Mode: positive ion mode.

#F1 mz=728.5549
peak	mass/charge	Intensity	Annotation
1	85.1012	3178	C6H13+
2	86.0965	5170	C5H12N+
3	95.0855	486	C7H11+
4	146.9815	7162	C2H5NaO4P+
5	168.0785	458
6	184.0732	475
7	523.5099	3193	C34H67O3+
8	545.4924	740
9	669.4823	9999	C36H71NaO7P+ (C3H9N lost)
10	728.5574	6962	C39H80NNaO7P+ precursor
Interpretation: Tentative composition C39H80NNaO7P+. Likely class: Glycerophospholipids. Retention 521 s.

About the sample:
Source: Tunicata
Instrument: 6545 Q-TOF LC/MS
Study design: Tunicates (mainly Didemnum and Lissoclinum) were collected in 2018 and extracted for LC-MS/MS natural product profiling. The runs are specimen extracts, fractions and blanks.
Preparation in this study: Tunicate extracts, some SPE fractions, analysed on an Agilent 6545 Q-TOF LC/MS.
Material: tunicate
Method: Agilent 6545 Q-TOF LC/MS
Dataset: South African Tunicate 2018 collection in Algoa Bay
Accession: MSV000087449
